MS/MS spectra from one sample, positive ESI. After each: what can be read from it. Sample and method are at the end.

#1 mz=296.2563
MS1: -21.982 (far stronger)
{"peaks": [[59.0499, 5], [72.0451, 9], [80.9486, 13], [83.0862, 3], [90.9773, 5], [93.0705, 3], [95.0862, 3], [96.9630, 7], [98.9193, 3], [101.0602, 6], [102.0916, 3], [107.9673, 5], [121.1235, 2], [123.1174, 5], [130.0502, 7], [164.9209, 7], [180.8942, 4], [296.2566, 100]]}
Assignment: The ion is C16H35NNaO2+. This ion alone may not settle the call. It comes off at 75 s. Collision energy 27.5.

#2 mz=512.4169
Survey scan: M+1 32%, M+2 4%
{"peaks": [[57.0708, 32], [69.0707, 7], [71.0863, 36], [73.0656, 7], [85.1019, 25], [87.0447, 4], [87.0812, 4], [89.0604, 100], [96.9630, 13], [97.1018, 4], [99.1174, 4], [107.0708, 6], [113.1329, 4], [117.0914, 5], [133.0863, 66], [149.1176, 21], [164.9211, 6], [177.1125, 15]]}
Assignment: Tentatively Dodecylheptaglycol, CCCCCCCCCCCCOCCOCCOCCOCCOCCOCCOCCO or a related isomer (C26H54O8, [M+NH4]+). Likely class: Organooxygen compounds. (p = 0.52). It comes off at 114 s. Collision energy 27.5.
Chance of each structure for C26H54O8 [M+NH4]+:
  Dodecylheptaglycol, CCCCCCCCCCCCOCCOCCOCCOCCOCCOCCOCCO (0.32)
  none of these (0.68)
Peak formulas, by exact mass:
  177.1125 C8H17O4+
  149.1176 C7H17O3+
  133.0863 C6H13O3+
  117.0914 C6H13O2+
  113.1329 C8H17+
  107.0708 C4H11O3+
  99.1174 C7H15+
  97.1018 C7H13+
  89.0604 C4H9O2+
  87.0812 C5H11O+
  85.1019 C6H13+
  73.0656 C4H9O+
  71.0863 C5H11+
  69.0707 C5H9+
  57.0708 C4H9+

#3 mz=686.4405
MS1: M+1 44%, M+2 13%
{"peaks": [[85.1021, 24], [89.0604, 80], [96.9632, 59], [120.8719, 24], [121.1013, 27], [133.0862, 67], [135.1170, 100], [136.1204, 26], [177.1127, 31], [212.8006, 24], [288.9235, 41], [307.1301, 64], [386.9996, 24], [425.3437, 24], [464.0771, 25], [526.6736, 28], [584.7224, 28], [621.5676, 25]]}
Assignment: Fragments with one fitting formula: 135.1170 C10H15+, 133.0862 C6H13O3+, 121.1013 C9H13+, 89.0604 C4H9O2+. Possible markers: 133.0862 (polyethylene glycol unit), 89.0604 (polyethylene glycol unit). It comes off at 136 s. Collision energy 27.5.

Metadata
Species: Homo sapiens
Mass spectrometer: Thermo Q Exactive Orbitrap
Study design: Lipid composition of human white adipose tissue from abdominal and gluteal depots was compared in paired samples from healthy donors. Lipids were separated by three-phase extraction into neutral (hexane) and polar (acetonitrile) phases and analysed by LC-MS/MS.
Preparation in this study: Three-phase extraction (Hex:EtAc:ACN:water) with SPLASH internal standards; hexane and ACN phases analysed separately; reversed-phase Accucore C18 LC, Q Exactive Orbitrap, positive mode, dd-MS2.
Sample: material: adipose tissue; extract: acetonitrile phase (polar lipids); clinical group: healthy; sample source: Gluteal WAT
Study: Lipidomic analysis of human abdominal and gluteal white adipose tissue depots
